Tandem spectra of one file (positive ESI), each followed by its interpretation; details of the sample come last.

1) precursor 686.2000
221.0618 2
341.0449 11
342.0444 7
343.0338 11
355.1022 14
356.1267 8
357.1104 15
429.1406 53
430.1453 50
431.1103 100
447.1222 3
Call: Reads as siloxane background ion. This scan alone may not settle the call. (p = 0.93). tR 3636 s.

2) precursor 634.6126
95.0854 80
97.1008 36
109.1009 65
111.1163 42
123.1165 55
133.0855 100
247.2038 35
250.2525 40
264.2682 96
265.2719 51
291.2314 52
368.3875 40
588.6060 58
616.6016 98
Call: Ion C41H80NO3+, likely [M+H]+ of C41H79NO3; structure open. (p = 0.87). tR 3758 s.
Fragment ions: m/z 616.6016 C41H78NO2+ (H2O lost); m/z 588.6060 C40H78NO+ (CH2O2 lost); m/z 368.3875 C24H50NO+; m/z 291.2314 C19H31O2+; m/z 264.2682 C18H34N+; m/z 250.2525 C17H32N+; m/z 247.2038 C17H27O+; m/z 123.1165 C9H15+; m/z 111.1163 C8H15+; m/z 109.1009 C8H13+; m/z 97.1008 C7H13+; m/z 95.0854 C7H11+

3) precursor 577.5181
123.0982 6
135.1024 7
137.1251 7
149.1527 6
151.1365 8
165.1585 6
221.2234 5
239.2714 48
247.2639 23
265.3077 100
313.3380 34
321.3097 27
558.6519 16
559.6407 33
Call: The ion is C37H69O4+. This scan alone may not settle the call. tR 3662 s.

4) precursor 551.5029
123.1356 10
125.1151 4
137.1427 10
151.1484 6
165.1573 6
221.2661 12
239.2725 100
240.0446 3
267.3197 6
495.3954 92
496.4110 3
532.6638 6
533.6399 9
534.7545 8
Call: Best ion formula, uncertain: C35H67O4+. tR 3649 s.

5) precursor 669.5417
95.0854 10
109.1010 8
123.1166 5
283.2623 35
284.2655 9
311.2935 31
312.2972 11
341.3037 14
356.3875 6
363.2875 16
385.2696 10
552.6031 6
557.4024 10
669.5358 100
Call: Small ions: 123.1166 C9H15+, 109.1010 C8H13+, 95.0854 C7H11+. tR 3755 s.

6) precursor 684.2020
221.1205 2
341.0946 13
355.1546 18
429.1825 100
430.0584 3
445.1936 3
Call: Reads as siloxane background ion. This scan alone may not settle the call. (p = 0.93). tR 3636 s.

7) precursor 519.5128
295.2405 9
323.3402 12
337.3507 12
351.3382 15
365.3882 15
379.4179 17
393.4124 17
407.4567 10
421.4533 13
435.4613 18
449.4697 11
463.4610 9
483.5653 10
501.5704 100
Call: Best ion formula, uncertain: C35H67O2+. This scan alone may not settle the call. Much of the strong signal is not assigned to this ion. tR 3613 s.

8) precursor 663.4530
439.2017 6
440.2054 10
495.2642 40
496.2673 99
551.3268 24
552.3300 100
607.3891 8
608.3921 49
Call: The ion is C42H64O4P+. Much of the strong signal is not assigned to this ion. tR 3622 s.

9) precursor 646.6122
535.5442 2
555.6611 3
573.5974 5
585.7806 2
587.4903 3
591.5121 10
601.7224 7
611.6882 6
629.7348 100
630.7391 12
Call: Best ion formula, uncertain: C42H80NO3+. This scan alone may not settle the call. Much of the strong signal is not assigned to this ion. tR 3722 s.

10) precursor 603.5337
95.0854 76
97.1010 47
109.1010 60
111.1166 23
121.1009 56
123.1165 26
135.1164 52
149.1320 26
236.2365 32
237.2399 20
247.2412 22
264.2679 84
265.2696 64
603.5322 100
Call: The ion is C39H71O4+. This scan alone may not settle the call. (p = 0.92). tR 3686 s.
Fragment ions: m/z 603.5322 C39H71O4+ precursor; m/z 247.2412 C18H31+; m/z 149.1320 C11H17+; m/z 135.1164 C10H15+; m/z 123.1165 C9H15+; m/z 121.1009 C9H13+; m/z 111.1166 C8H15+; m/z 109.1010 C8H13+; m/z 97.1010 C7H13+; m/z 95.0854 C7H11+

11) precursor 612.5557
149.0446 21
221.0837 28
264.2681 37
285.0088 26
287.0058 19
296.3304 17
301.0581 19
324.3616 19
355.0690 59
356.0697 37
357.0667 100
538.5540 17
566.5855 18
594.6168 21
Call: Best ion formula, uncertain: C37H74NO5+. This scan alone may not settle the call. tR 3655 s.

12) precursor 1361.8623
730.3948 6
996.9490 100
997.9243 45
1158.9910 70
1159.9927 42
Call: Best ion formula, uncertain: C68H126N2NaO23+. This scan alone may not settle the call. tR 3631 s.

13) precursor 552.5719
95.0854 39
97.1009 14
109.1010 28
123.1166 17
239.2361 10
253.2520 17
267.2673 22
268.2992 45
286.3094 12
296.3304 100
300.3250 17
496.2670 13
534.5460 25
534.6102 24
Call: Best ion formula, uncertain: C36H74NO2+. This scan alone may not settle the call. (p = 0.73). tR 3737 s.
Fragment ions: m/z 300.3250 C19H42NO+; m/z 296.3304 C20H42N+; m/z 286.3094 C18H40NO+; m/z 268.2992 C18H38N+; m/z 267.2673 C18H35O+; m/z 253.2520 C17H33O+; m/z 239.2361 C16H31O+; m/z 123.1166 C9H15+; m/z 109.1010 C8H13+; m/z 97.1009 C7H13+; m/z 95.0854 C7H11+

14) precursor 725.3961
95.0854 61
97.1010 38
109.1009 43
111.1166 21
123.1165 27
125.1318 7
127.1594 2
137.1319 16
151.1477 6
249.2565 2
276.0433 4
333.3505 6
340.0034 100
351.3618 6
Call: Small ions: 151.1477 C11H19+, 137.1319 C10H17+, 125.1318 C9H17+, 123.1165 C9H15+, 111.1166 C8H15+, 109.1009 C8H13+, 97.1010 C7H13+, 95.0854 C7H11+. tR 3702 s.

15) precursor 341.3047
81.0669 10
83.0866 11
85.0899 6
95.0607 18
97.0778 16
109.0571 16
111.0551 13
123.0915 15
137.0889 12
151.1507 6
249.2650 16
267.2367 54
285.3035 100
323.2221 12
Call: Best ion formula, uncertain: C21H41O3+. This scan alone may not settle the call. tR 3697 s.

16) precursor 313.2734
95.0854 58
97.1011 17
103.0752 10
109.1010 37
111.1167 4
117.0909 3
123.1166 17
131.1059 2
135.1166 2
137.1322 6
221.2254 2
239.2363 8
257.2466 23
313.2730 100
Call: Probably MG 16:0, C19H38O4, as [M+H-H2O]+. (p = 0.73). tR 3657 s.
Fragment ions: m/z 313.2730 C19H37O3+ precursor; m/z 257.2466 C16H33O2+ (C3H4O lost); m/z 239.2363 C16H31O+ (C3H6O2 lost); m/z 137.1322 C10H17+ (C9H20O3 lost); m/z 135.1166 C10H15+ (C9H22O3 lost); m/z 123.1166 C9H15+ (C10H22O3 lost); m/z 117.0909 C6H13O2+ (C13H24O lost); m/z 111.1167 C8H15+; m/z 109.1010 C8H13+; m/z 103.0752 C5H11O2+; m/z 97.1011 C7H13+; m/z 95.0854 C7H11+

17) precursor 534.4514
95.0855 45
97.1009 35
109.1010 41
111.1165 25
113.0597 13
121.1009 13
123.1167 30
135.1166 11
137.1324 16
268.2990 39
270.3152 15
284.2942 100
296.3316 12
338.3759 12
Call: Best ion formula, uncertain: C33H60NO4+. (p = 0.57). tR 3776 s.
Fragment ions: m/z 338.3759 C23H48N+ (C10H12O4 lost); m/z 296.3316 C20H42N+; m/z 284.2942 C18H38NO+; m/z 270.3152 C18H40N+; m/z 268.2990 C18H38N+; m/z 137.1324 C10H17+; m/z 135.1166 C10H15+; m/z 123.1167 C9H15+; m/z 121.1009 C9H13+; m/z 113.0597 C6H9O2+; m/z 111.1165 C8H15+; m/z 109.1010 C8H13+; m/z 97.1009 C7H13+; m/z 95.0855 C7H11+

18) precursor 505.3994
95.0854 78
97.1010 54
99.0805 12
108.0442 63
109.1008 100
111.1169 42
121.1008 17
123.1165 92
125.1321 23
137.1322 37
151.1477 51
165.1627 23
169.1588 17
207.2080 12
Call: Formula candidates: C30H53N2O4+ (score 0.61, explains 83%). If right, neutral C30H52N2O4, [M+H]+. Assuming C30H53N2O4+: fragment formulas: 169.1588 C11H21O+, 165.1627 C12H21+, 151.1477 C11H19+, 137.1322 C10H17+, 125.1321 C9H17+, 123.1165 C9H15+, 121.1008 C9H13+, 111.1169 C8H15+, 109.1008 C8H13+, 108.0442 C6H6NO+, 99.0805 C6H11O+, 97.1010 C7H13+, 95.0854 C7H11+. tR 3747 s.

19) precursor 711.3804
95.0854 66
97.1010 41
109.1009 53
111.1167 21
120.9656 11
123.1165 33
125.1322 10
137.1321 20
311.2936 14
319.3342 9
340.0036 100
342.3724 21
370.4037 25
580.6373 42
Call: Small ions: 137.1321 C10H17+, 125.1322 C9H17+, 123.1165 C9H15+, 111.1167 C8H15+, 109.1009 C8H13+, 97.1010 C7H13+, 95.0854 C7H11+. tR 3645 s.

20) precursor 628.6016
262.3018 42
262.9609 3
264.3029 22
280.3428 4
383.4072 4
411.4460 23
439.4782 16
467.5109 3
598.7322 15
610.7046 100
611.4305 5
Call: The ion is C42H78NO2+. This scan alone may not settle the call. Much of the strong signal is not assigned to this ion. tR 3715 s.

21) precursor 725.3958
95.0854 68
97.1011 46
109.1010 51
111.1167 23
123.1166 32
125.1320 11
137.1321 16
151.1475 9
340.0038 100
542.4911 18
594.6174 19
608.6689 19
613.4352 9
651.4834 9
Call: Small ions: 151.1475 C11H19+, 137.1321 C10H17+, 125.1320 C9H17+, 123.1166 C9H15+, 111.1167 C8H15+, 109.1010 C8H13+, 97.1011 C7H13+, 95.0854 C7H11+. tR 3767 s.

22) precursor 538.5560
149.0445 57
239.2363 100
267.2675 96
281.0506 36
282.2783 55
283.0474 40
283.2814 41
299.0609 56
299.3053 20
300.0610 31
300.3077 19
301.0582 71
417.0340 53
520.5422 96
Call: No annotation. tR 3711 s.

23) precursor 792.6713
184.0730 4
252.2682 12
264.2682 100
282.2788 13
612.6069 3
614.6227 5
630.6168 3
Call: A weak lead: HexCer 42:2;O2, C48H91NO8, [M+H-H2O]+. (p = 0.58). tR 3665 s.
Fragment ions: m/z 614.6227 C42H80NO+ (C6H10O6 lost); m/z 282.2788 C18H36NO+; m/z 264.2682 C18H34N+; m/z 252.2682 C17H34N+

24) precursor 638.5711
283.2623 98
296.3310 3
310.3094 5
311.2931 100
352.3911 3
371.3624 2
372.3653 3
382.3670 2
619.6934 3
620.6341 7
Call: Best ion formula, uncertain: C39H76NO5+. tR 3680 s.
Fragment ions: m/z 311.2931 C20H39O2+; m/z 310.3094 C20H40NO+; m/z 283.2623 C18H35O2+

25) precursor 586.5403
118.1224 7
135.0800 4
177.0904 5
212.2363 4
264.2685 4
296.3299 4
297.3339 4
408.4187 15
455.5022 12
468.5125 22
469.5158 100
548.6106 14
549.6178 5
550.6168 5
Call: Best ion formula, uncertain: C35H72NO5+. This scan alone may not settle the call. tR 3644 s.

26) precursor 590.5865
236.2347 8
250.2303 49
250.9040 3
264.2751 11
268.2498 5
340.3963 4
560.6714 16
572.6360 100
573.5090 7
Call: The ion is C39H76NO2+. This scan alone may not settle the call. Much of the strong signal is not assigned to this ion. tR 3763 s.

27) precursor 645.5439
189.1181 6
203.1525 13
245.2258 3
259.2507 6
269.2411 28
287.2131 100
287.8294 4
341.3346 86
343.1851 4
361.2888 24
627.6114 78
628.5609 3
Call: Best ion formula, uncertain: C41H73O5+. This scan alone may not settle the call. Much of the strong signal is not assigned to this ion. tR 3688 s.

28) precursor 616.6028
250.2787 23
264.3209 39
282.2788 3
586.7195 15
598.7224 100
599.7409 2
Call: The ion is C41H78NO2+. This scan alone may not settle the call. Much of the strong signal is not assigned to this ion. tR 3755 s.

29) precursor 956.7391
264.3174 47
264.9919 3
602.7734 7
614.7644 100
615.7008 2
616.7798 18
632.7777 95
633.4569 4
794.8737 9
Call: The ion is C54H102NO12+. This scan alone may not settle the call. tR 3737 s.

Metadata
Source: Homo sapiens
Acquired on: LTQ Orbitrap Velos
Study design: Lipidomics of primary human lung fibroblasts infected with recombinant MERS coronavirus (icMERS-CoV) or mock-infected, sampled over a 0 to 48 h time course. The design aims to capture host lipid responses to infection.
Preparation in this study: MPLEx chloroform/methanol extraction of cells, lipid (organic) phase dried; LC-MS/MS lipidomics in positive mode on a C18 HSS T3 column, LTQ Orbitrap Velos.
This injection: material: primary lung fibroblasts; treatment: icMERS-CoV infection; method: lipidomics LC-MS/MS, HSST3 column, positive mode; time: 0 h
Data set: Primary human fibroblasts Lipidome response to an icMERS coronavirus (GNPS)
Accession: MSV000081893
